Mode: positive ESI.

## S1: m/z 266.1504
{"peaks": {"70.065": [6, "C4H8N+"],"72.081": [14, "C4H10N+"],"95.049": [8, "C6H7O+"],"99.044": [13, "C5H7O2+"],"100.076": [7, "C5H10NO+"],"101.060": [13, "C5H9O2+"],"105.034": [8, "C7H5O+"],"109.065": [11, "C7H9O+"],"114.066": [7, "C4H8N3O+"],"120.081": [6, "C8H10N+"],"121.065": [9, "C8H9O+"],"122.097": [8, "C8H12N+"],"123.081": [7, "C8H11O+"],"130.050": [17, "C5H8NO3+"],"136.076": [6, "C8H10NO+"],"149.096": [8, "C10H13O+"],"166.086": [7, "C9H12NO2+"],"173.097": [13, "C12H13O+ (CH7N3O2 lost)"],"181.017": 7,"189.127": 11,"191.107": [11, "C12H15O2+ (CH5N3O lost)"],"207.138": 7,"209.118": [15, "C12H17O3+ (CH3N3 lost)"],"209.129": [11, "C11H17N2O2+ (C2H3NO lost)"],"231.138": 12,"249.149": 15,"250.107": 9,"266.150": [100, "precursor"]}}
Best ion formula, uncertain: C13H20N3O3+. The call may need more than this one scan. Retention 142 s.

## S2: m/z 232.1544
{"peaks": {"84.081": 15,"85.065": [16, "C5H9O+"],"86.097": 13,"95.086": [12, "C7H11+"],"101.060": [17, "C5H9O2+"],"102.091": 17,"107.086": [17, "C8H11+"],"109.101": [12, "C8H13+"],"111.081": [12, "C7H11O+"],"119.086": [21, "C9H11+"],"129.055": [15, "C6H9O3+"],"133.102": [17, "C10H13+ (CH9NO4 lost)"],"135.081": [35, "C9H11O+ (C2H11NO3 lost)"],"137.096": [31, "C9H13O+ (C2H9NO3 lost)"],"139.076": [34, "C8H11O2+ (C3H11NO2 lost)"],"148.097": 21,"151.112": [42, "C10H15O+ (CH7NO3 lost)"],"153.091": [33, "C9H13O2+ (C2H9NO2 lost)"],"154.123": [36, "C9H16NO+ (C2H6O3 lost)"],"157.086": [16, "C8H13O3+ (C3H9NO lost)"],"172.133": [47, "C9H18NO2+ (C2H4O2 lost)"],"179.107": [71, "C11H15O2+ (2 H2O + NH3 lost)"],"180.110": 12,"181.086": 100,"197.118": [62, "C11H17O3+ (H2O + NH3 lost)"],"199.097": 47,"215.128": [31, "C11H19O4+ (NH3 lost)"],"232.154": [23, "precursor"]}}
The ion is C11H22NO4+. Retention 147 s.

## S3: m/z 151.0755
{"peaks": {"65.039": [19, "C5H5+ (C4H6O2 lost)"],"67.055": [11, "C5H7+ (C4H4O2 lost)"],"79.054": [37, "C6H7+ (C3H4O2 lost)"],"81.070": [12, "C6H9+ (C3H2O2 lost)"],"82.014": 16,"86.993": 13,"89.060": 25,"93.034": [42, "C6H5O+ (C3H6O lost)"],"93.070": [47, "C7H9+ (C2H2O2 lost)"],"95.049": [11, "C6H7O+ (C3H4O lost)"],"95.086": [14, "C7H11+ (C2O2 lost)"],"100.024": 51,"105.003": 17,"105.070": [19, "C8H9+ (CH2O2 lost)"],"107.086": [29, "C8H11+ (CO2 lost)"],"109.065": [11, "C7H9O+ (C2H2O lost)"],"110.009": 32,"110.060": 33,"111.044": [100, "C6H7O2+ (C3H4 lost)"],"111.081": 23,"123.081": [75, "C8H11O+ (CO lost)"],"125.060": [99, "C7H9O2+ (C2H2 lost)"],"125.096": 18,"128.019": 100,"129.020": 11,"134.060": 19,"135.081": 21,"151.075": [17, "precursor"]}}
Best ion formula, uncertain: C9H11O2+. Retention 148 s.

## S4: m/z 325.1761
{"peaks": {"55.055": [11, "C4H7+"],"69.070": [6, "C5H9+"],"70.065": [16, "C4H8N+"],"72.081": [6, "C4H10N+"],"80.050": [15, "C5H6N+"],"84.045": [5, "C4H6NO+"],"84.081": [8, "C5H10N+"],"86.097": [13, "C5H12N+"],"87.044": [12, "C4H7O2+"],"89.060": [54, "C4H9O2+"],"101.060": [11, "C5H9O2+"],"109.101": [7, "C8H13+"],"116.071": [6, "C5H10NO2+"],"120.081": [7, "C8H10N+"],"133.086": [25, "C6H13O3+"],"146.093": 81,"147.096": 5,"150.092": [5, "C9H12NO+"],"166.086": [6, "C9H12NO2+"],"180.102": [100, "C10H14NO2+"],"181.106": 14,"221.129": [7, "C12H17N2O2+"],"225.123": [9, "C11H17N2O3+"],"229.130": 6,"254.081": 8,"263.103": [7, "C13H15N2O4+ (C3H10O lost)"],"307.166": [17, "C16H23N2O4+ (H2O lost)"],"325.175": [43, "precursor"]}}
Best ion formula, uncertain: C16H25N2O5+. A better scan would help confirm this. Retention 149 s.

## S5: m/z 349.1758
{"peaks": {"55.055": [3, "C4H7+"],"70.065": [2, "C4H8N+"],"83.049": [1, "C5H7O+"],"84.081": [2, "C5H10N+"],"86.097": [2, "C5H12N+"],"95.086": [1, "C7H11+"],"101.060": [4, "C5H9O2+"],"120.081": [1, "C8H10N+"],"121.101": [1, "C9H13+"],"126.091": [1, "C7H12NO+"],"149.071": [4, "C8H9N2O+"],"160.076": [5, "C10H10NO+"],"180.102": [1, "C10H14NO2+"],"209.118": [5, "C12H17O3+"],"249.123": [25, "C13H17N2O3+"],"250.127": 4,"287.139": [3, "C16H19N2O3+ (C2H6O2 lost)"],"295.190": 2,"296.194": 1,"305.150": [1, "C16H21N2O4+ (C2H4O lost)"],"349.176": [100, "precursor"]}}
Ion C18H25N2O5+, likely [M+H]+ of C18H24N2O5; structure open. A better scan would help confirm this. Retention 156 s.

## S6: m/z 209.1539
{"peaks": {"69.034": [16, "C4H5O+"],"71.049": [29, "C4H7O+"],"81.070": [17, "C6H9+"],"85.065": [16, "C5H9O+"],"93.070": [32, "C7H9+"],"95.086": [14, "C7H11+"],"99.044": [39, "C5H7O2+"],"99.081": [53, "C6H11O+"],"105.070": [19, "C8H9+"],"107.086": [23, "C8H11+"],"109.101": [22, "C8H13+"],"119.086": [14, "C9H11+ (C4H10O2 lost)"],"121.101": [37, "C9H13+ (C4H8O2 lost)"],"123.081": [91, "C8H11O+ (C5H10O lost)"],"123.117": [14, "C9H15+ (C4H6O2 lost)"],"125.096": [34, "C8H13O+ (C5H8O lost)"],"131.086": [19, "C10H11+ (C3H10O2 lost)"],"133.102": [48, "C10H13+ (C3H8O2 lost)"],"135.081": [16, "C9H11O+ (C4H10O lost)"],"148.076": 100,"149.060": 16,"149.079": 37,"149.133": [16, "C11H17+ (C2H4O2 lost)"],"151.112": [60, "C10H15O+ (C3H6O lost)"],"153.091": [22, "C9H13O2+ (C4H8 lost)"],"163.112": [14, "C11H15O+ (C2H6O lost)"],"173.133": [19, "C13H17+ (2 H2O lost)"],"209.154": [17, "precursor"]}}
Ion C13H21O2+, likely [M+H]+ of C13H20O2; structure open. Retention 161 s.

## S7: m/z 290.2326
{"peaks": {"71.049": [6, "C4H7O+"],"85.065": [5, "C5H9O+"],"99.044": [5, "C5H7O2+"],"99.080": [5, "C6H11O+"],"109.101": [82, "C8H13+"],"110.105": 6,"121.101": [5, "C9H13+"],"123.081": [13, "C8H11O+"],"127.112": [83, "C8H15O+"],"128.115": 8,"133.101": [7, "C10H13+"],"149.133": [9, "C11H17+"],"151.112": [16, "C10H15O+"],"167.143": 8,"173.133": [7, "C13H17+"],"191.143": [13, "C13H19O+ (C2H13NO3 lost)"],"209.154": [50, "C13H21O2+ (C2H11NO2 lost)"],"210.157": 8,"227.164": [100, "C13H23O3+ (C2H9NO lost)"],"228.168": 16}}
Ion C15H32NO4+, likely [M+NH4]+ of C15H28O4; structure open. Retention 171 s.

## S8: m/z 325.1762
{"peaks": {"89.060": [4, "C4H9O2+"],"126.092": [6, "C7H12NO+"],"136.076": [11, "C8H10NO+"],"164.071": [100, "C9H10NO2+"],"165.074": 10,"182.082": [69, "C9H12NO3+"],"183.085": 7}}
Best ion formula, uncertain: C16H25N2O5+. Another ion of the same compound would help confirm this. Retention 176 s.

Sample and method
Species: Homo sapiens
Mass spectrometer: Q Exactive
Study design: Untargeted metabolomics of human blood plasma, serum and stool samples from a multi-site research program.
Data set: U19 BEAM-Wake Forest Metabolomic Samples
Tags: Serum, Plasma, Fecal
Accession: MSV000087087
